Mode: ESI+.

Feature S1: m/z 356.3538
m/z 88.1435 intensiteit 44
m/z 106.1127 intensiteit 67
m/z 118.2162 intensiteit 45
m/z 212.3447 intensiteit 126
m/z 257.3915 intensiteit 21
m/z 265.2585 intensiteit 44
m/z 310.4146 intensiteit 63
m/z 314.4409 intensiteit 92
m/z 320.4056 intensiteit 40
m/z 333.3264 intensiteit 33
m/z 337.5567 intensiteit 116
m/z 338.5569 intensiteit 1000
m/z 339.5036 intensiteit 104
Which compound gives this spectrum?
The ion is C22H46NO2+. Some main peaks are unassigned, so the spectrum may be mixed. RT = 1669 s

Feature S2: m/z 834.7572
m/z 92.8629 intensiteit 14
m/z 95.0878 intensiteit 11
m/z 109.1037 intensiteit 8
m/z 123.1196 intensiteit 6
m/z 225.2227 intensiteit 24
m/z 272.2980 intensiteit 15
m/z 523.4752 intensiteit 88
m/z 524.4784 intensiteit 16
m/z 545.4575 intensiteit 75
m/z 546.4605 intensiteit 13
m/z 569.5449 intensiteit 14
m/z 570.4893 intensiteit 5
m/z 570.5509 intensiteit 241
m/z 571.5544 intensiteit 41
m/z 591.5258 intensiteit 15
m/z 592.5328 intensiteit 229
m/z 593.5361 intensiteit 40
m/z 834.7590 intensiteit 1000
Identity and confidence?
Ion formula probably C52H100NO6+. A better scan would help confirm this. RT = 1670 s

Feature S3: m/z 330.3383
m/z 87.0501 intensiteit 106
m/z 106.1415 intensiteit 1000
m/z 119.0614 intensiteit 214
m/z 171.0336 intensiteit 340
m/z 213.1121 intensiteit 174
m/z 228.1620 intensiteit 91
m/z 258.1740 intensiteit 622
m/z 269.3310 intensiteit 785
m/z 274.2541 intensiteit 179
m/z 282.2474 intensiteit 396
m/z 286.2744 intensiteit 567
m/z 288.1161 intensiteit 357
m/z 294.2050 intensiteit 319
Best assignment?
The ion is C20H44NO2+. Some main peaks are unassigned, so the spectrum may be mixed. RT = 1673 s

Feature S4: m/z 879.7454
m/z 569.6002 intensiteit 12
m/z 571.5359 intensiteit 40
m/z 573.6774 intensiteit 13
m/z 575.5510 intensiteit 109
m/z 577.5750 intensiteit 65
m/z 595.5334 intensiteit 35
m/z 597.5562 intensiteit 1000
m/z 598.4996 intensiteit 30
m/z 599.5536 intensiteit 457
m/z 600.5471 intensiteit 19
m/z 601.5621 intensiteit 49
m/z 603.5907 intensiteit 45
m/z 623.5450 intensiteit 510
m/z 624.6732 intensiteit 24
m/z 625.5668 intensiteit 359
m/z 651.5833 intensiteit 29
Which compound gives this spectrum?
The ion is C55H100NaO6+. A better scan would help confirm this. RT = 1675 s

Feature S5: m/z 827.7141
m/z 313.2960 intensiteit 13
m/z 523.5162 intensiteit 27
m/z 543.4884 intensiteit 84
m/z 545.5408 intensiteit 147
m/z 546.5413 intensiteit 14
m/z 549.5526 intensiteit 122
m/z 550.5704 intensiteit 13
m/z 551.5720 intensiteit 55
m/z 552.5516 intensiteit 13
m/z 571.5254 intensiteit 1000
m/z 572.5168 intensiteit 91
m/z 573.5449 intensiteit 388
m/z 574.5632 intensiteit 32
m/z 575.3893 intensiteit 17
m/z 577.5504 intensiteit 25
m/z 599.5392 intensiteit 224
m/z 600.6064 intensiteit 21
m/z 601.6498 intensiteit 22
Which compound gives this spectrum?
Ion formula probably C51H96NaO6+. A better scan would help confirm this. RT = 1675 s

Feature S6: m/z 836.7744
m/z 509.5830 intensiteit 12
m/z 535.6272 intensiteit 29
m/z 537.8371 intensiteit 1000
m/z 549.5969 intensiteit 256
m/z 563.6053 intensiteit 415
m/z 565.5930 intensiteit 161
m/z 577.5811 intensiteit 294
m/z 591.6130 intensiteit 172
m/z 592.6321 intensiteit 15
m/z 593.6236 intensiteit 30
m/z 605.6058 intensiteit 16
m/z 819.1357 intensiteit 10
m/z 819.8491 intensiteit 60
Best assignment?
Ion formula probably C52H102NO6+. A better scan would help confirm this. RT = 1676 s

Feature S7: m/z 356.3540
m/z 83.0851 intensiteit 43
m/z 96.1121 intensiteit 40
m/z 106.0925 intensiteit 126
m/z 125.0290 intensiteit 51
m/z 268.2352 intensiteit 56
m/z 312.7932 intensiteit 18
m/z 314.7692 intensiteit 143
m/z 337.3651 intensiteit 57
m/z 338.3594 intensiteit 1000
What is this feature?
The ion is C22H46NO2+. Some main peaks are unassigned, so the spectrum may be mixed. RT = 1678 s

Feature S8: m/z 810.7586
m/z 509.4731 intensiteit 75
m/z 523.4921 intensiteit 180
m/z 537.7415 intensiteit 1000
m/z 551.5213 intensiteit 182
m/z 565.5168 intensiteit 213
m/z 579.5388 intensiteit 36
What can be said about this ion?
Ion formula probably C50H100NO6+. Some main peaks are unassigned, so the spectrum may be mixed. RT = 1679 s

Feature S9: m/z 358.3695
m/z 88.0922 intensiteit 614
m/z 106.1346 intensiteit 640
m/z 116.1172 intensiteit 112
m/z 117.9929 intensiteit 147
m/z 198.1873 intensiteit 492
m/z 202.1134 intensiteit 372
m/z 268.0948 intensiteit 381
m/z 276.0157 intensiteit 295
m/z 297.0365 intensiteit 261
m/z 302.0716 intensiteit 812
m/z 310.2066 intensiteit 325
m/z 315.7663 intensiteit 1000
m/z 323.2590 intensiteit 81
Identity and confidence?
The ion is C22H48NO2+. RT = 1681 s

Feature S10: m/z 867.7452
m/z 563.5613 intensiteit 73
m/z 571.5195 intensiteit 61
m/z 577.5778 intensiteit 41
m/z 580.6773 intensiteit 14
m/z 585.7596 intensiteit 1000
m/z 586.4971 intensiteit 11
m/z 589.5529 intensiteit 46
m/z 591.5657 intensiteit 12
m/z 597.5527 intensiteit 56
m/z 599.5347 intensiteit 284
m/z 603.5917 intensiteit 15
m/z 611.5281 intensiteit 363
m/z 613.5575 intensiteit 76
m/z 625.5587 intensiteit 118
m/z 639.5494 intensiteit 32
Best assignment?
The ion is C54H100NaO6+. A better scan would help confirm this. RT = 1681 s

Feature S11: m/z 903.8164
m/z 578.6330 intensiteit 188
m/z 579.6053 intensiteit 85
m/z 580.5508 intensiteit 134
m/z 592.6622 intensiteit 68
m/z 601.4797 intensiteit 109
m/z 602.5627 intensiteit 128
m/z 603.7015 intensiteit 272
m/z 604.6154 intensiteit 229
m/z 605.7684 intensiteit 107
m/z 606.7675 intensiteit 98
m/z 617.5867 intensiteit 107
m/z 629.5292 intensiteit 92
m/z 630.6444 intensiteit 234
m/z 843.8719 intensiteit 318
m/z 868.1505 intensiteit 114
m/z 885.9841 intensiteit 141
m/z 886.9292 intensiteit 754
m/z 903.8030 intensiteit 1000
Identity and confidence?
Ion formula probably C56H107N2O6+. Another ion of the same compound would help confirm this. RT = 1681 s

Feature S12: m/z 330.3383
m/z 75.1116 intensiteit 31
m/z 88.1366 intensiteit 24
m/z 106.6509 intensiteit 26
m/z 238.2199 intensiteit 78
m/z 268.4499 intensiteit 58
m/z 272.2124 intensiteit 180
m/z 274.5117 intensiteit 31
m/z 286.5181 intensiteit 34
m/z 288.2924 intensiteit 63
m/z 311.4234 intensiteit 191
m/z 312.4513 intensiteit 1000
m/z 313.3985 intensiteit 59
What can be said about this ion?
The ion is C20H44NO2+. Some main peaks are unassigned, so the spectrum may be mixed. RT = 1683 s

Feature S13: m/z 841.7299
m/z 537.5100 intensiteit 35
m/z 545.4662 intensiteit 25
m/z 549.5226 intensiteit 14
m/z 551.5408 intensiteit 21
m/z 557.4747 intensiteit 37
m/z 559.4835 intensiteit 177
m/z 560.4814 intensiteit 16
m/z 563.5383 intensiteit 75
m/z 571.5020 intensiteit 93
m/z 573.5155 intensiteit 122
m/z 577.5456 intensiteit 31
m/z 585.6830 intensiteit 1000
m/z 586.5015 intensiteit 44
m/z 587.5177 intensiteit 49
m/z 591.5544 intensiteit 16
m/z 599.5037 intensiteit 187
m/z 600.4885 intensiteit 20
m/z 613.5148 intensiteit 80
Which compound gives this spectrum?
The ion is C52H98NaO6+. Another ion of the same compound would help confirm this. RT = 1683 s

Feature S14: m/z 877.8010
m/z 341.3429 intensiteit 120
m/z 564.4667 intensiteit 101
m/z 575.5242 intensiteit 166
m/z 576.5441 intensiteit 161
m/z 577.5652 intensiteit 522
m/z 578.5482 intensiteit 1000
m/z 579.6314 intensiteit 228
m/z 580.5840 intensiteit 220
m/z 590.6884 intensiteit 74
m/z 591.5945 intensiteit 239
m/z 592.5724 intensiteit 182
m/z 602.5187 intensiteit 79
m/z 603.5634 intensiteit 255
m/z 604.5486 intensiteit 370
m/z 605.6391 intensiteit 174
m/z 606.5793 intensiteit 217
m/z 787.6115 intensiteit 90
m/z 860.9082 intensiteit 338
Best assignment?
Ion formula probably C54H105N2O6+. Another ion of the same compound would help confirm this. RT = 1684 s

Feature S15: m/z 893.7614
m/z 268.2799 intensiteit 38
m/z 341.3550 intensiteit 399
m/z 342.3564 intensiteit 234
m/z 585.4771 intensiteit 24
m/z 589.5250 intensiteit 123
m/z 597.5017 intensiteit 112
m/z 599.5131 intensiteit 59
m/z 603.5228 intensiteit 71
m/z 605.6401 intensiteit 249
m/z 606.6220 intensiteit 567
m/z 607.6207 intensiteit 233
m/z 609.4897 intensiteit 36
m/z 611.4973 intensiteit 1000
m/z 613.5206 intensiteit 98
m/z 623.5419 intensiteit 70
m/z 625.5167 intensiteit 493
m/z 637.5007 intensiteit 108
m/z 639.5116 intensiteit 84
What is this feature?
Ion formula probably C56H102NaO6+. A better scan would help confirm this. RT = 1685 s

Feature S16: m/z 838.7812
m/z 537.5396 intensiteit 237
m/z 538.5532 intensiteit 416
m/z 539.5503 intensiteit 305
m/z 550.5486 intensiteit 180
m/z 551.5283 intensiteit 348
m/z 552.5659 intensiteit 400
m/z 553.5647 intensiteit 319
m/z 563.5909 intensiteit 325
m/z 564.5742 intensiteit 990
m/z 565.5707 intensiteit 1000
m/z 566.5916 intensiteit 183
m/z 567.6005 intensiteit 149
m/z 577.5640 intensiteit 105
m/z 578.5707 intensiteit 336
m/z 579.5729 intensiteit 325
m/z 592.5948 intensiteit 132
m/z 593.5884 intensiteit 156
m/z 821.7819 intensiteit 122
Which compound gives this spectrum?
Ion formula probably C52H102NO6+. What was isolated is the M+2 isotope of that ion. RT = 1686 s

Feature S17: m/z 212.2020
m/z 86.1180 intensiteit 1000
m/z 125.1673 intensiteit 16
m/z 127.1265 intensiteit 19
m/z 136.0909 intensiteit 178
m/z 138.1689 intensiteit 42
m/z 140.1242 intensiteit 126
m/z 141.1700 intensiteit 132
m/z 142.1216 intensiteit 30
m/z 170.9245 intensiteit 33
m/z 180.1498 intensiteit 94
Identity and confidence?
Ion formula probably C13H26NO+. A better scan would help confirm this. Some main peaks are unassigned, so the spectrum may be mixed. RT = 1687 s

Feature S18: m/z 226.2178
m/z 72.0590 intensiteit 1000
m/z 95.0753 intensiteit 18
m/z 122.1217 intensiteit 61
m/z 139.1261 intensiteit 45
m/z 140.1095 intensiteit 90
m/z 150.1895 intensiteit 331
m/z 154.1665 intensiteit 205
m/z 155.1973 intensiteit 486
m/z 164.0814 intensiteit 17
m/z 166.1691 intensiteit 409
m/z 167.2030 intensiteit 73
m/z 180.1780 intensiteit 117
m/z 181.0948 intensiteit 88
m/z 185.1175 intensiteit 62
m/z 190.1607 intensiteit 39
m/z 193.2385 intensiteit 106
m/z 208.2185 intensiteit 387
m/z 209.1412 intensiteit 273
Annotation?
Ion formula probably C14H28NO+. A better scan would help confirm this. Some main peaks are unassigned, so the spectrum may be mixed. RT = 1687 s

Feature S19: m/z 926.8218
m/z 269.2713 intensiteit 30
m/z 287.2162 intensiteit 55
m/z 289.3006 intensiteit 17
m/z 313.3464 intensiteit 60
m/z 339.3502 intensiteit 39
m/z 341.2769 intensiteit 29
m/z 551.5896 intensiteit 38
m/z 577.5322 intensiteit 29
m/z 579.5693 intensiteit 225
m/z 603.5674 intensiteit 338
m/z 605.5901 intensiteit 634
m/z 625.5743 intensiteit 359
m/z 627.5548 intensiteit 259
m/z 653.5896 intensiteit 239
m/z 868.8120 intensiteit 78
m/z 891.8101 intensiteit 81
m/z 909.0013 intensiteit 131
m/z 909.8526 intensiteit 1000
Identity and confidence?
The ion is C59H108NO6+. A better scan would help confirm this. RT = 1688 s

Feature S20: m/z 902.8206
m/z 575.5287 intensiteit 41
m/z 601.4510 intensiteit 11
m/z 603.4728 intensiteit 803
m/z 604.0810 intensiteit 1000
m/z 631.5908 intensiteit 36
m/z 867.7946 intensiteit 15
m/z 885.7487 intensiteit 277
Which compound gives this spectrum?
Ion formula probably C57H108NO6+. A better scan would help confirm this. Some main peaks are unassigned, so the spectrum may be mixed. RT = 1690 s

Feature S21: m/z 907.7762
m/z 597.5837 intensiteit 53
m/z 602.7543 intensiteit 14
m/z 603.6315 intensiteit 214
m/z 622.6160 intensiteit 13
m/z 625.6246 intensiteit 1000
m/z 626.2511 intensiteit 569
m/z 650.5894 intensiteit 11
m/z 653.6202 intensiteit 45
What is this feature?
The ion is C57H104NaO6+. A better scan would help confirm this. RT = 1692 s

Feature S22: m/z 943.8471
m/z 379.2231 intensiteit 70
m/z 533.6541 intensiteit 285
m/z 593.7048 intensiteit 271
m/z 615.7079 intensiteit 207
m/z 628.9625 intensiteit 82
m/z 640.6006 intensiteit 53
m/z 643.9510 intensiteit 128
m/z 645.5980 intensiteit 135 C41H77N2O3+
m/z 657.7326 intensiteit 305 C47H93+
m/z 676.8627 intensiteit 178
m/z 687.6104 intensiteit 116
m/z 688.4383 intensiteit 113
m/z 787.8058 intensiteit 151 C52H103N2O2+
m/z 835.2188 intensiteit 294
m/z 865.9571 intensiteit 85
m/z 883.7933 intensiteit 809 C56H103N2O5+ (C3H8O lost)
m/z 925.9786 intensiteit 533
m/z 926.8484 intensiteit 1000 C59H110N2O5+•
What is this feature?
Ion formula probably C59H111N2O6+. Another ion of the same compound would help confirm this. Estimated probability 0.83. RT = 1694 s

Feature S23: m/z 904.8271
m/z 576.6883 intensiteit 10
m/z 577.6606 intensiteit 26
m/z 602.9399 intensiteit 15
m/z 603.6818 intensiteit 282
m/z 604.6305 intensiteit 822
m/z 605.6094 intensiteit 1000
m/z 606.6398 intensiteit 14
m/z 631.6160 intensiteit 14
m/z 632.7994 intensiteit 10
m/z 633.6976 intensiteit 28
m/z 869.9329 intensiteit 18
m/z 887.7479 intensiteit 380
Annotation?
Ion formula probably C57H108NO6+. What was isolated is the M+2 isotope of that ion. RT = 1695 s

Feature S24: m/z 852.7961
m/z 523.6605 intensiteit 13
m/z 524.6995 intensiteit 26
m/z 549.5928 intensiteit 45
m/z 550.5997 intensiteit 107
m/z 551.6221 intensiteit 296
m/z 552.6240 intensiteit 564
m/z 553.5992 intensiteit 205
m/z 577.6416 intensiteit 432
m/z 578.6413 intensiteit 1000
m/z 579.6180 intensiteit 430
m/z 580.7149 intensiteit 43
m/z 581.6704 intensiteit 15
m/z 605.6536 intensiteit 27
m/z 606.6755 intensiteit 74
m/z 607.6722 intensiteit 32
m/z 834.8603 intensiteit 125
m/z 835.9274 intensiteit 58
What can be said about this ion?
Ion formula probably C53H104NO6+. What was isolated is the M+2 isotope of that ion. RT = 1695 s

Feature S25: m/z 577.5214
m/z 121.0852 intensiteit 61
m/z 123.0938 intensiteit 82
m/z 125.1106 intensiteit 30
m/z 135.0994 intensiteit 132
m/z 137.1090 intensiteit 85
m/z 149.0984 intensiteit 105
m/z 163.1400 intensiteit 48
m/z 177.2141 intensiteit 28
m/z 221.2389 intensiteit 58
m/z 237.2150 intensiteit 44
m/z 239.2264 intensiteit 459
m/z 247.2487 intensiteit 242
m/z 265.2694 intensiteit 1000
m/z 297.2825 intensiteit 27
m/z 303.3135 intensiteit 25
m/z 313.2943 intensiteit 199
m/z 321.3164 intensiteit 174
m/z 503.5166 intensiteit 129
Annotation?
Ion formula probably C37H69O4+. Some main peaks are unassigned, so the spectrum may be mixed. RT = 1696 s

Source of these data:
Organism or sample type: Homo sapiens
Instrument: LTQ Orbitrap Velos
Study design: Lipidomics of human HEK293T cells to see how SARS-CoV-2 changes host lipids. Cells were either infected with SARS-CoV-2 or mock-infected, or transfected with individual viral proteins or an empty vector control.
Time: 48 h
Treatment: viral protein NSP6 plasmid
Strain: HEK293T
Material: cells
Project: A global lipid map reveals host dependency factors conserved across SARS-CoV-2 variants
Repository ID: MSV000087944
